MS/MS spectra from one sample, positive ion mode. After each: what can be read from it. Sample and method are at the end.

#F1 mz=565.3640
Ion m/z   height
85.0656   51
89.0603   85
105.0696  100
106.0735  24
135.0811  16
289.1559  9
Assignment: Low-mass fragments fit 135.0811 C9H11O+, 105.0696 C8H9+, 89.0603 C4H9O2+, 85.0656 C5H9O+. Observed at 2.9 min.

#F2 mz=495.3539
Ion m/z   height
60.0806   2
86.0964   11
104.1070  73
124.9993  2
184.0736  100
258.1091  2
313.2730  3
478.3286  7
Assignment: Low-mass fragments fit 104.1070 C5H14NO+, 86.0964 C5H12N+. Observed at 3.6 min.

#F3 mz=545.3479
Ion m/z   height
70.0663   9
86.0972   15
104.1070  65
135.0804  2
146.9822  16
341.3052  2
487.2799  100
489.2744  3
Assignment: Low-mass fragments fit 104.1070 C5H14NO+, 86.0972 C5H12N+. Observed at 4.2 min.

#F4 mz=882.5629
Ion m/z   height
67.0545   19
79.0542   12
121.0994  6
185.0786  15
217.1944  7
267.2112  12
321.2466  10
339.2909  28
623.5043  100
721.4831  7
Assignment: Low-mass fragments fit 79.0542 C6H7+, 67.0545 C5H7+. Observed at 5.3 min.

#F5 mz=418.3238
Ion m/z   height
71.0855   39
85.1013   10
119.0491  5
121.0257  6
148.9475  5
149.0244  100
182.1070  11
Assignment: Low-mass fragments fit 85.1013 C6H13+, 71.0855 C5H11+. Observed at 5.3 min.

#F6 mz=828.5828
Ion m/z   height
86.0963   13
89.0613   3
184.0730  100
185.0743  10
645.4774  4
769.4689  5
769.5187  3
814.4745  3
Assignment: Best ion formula, uncertain: C45H83NO10P+. This scan alone may not settle the call. Observed at 6.4 min.
Annotated peaks: 184.0730: C5H15NO4P+; 86.0963: C5H12N+

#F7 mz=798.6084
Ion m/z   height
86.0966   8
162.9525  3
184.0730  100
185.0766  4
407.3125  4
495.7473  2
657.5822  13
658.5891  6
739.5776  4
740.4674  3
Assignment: Best ion formula, uncertain: C45H85NO8P+. Observed at 6.9 min.
Annotated peaks: 658.5891: C39H81NO4P+ (C6H4O4 lost); 657.5822: C43H77O4+ (C2H8NO4P lost); 184.0730: C5H15NO4P+; 86.0966: C5H12N+

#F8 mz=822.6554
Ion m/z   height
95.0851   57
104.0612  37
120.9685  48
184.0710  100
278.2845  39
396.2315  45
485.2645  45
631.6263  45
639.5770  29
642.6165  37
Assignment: Low-mass fragments fit 95.0851 C7H11+. Observed at 7.0 min.

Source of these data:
MS platform: 6560 Q-TOF LC/MS
Study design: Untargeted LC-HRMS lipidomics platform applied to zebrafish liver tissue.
Preparation in this study: Lipid extraction of zebrafish liver; LC-MS/MS on an Agilent 6560 ion mobility Q-TOF, MS2 acquisition of pooled QC samples.
Run type: pooled QC
Study: Lipidomics of zebrafish liver tissues
MassIVE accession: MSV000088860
